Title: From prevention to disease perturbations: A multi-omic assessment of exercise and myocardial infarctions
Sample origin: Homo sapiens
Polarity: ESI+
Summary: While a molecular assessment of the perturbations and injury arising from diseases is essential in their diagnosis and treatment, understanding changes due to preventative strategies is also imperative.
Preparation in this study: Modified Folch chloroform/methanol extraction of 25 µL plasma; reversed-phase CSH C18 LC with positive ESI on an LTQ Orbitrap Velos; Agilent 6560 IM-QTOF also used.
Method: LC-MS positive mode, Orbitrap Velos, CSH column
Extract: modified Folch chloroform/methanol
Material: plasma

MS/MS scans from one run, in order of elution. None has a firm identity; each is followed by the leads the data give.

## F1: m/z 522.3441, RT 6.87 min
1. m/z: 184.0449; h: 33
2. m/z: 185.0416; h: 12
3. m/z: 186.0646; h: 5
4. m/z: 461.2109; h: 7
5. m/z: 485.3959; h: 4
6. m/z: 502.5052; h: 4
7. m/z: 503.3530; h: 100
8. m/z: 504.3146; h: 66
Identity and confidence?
Best ion formula, uncertain: C26H51NO7P+. The selected precursor is its M+2 isotope peak.

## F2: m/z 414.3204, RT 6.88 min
1. m/z: 121.0645; h: 53; label: C8H9O+
2. m/z: 133.0857; h: 34
3. m/z: 147.0802; h: 6; label: C10H11O+
4. m/z: 165.0908; h: 62; label: C10H13O2+
5. m/z: 177.1118; h: 7
6. m/z: 183.1013; h: 6; label: C10H15O3+
7. m/z: 209.1169; h: 20; label: C12H17O3+
8. m/z: 227.1275; h: 5; label: C12H19O4+
9. m/z: 247.2055; h: 9
10. m/z: 271.1536; h: 100; label: C14H23O5+
11. m/z: 291.2315; h: 13
Best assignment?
C23H44NO5+; most likely C23H40O5 as [M+NH4]+. No structure assigned.
Structure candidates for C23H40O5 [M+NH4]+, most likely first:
  CCCCCCC(C)(C)c1ccc(OCCOCCOCCOCCO)cc1, p=30%
  other, p=70%

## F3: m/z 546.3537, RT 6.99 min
1. m/z: 184.0529; h: 100
2. m/z: 527.6675; h: 6
3. m/z: 528.3538; h: 79
4. m/z: 529.3304; h: 23; label: C28H50O7P+ loss of NH3
Identity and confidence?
Best ion formula, uncertain: C28H53NO7P+. This scan alone may not settle the call.

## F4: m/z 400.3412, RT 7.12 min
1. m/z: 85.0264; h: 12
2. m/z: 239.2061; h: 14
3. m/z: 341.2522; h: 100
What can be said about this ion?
The ion is C23H46NO4+. Some main peaks are unassigned, so the spectrum may be mixed.

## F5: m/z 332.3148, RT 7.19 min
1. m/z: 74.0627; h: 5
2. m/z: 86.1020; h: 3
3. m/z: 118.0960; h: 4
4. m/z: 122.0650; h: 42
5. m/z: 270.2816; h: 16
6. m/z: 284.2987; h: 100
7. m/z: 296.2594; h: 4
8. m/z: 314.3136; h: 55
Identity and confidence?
Best ion formula, uncertain: C19H42NO3+. This scan alone may not settle the call.

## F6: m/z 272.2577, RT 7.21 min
1. m/z: 226.2532; h: 3
2. m/z: 244.2633; h: 90; label: C15H34NO+ loss of CO
3. m/z: 254.2477; h: 35; label: C16H32NO+ loss of H2O
4. m/z: 272.2589; h: 100; label: C16H34NO2+ (precursor)
Identity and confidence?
C16H34NO2+; most likely C16H33NO2 as [M+H]+. No structure assigned.

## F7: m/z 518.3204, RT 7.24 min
1. m/z: 104.1068; h: 6; label: C5H14NO+
2. m/z: 146.9818; h: 93; label: C2H5NaO4P+
3. m/z: 313.2738; h: 67; label: C19H37O3+
4. m/z: 335.2554; h: 3
5. m/z: 459.2483; h: 100; label: C21H41NaO7P+ loss of C3H9N
6. m/z: 518.3220; h: 19; label: C24H50NNaO7P+ (precursor)
What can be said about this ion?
Tentatively the lipid LPC 16:0 (C24H50NO7P, [M+Na]+).

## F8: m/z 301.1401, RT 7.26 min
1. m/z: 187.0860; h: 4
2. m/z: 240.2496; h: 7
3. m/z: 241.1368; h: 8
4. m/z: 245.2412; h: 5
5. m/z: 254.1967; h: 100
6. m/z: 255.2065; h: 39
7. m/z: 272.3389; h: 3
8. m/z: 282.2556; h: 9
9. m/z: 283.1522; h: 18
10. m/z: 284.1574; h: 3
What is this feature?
The ion is C16H22NaO4+. This scan alone may not settle the call.
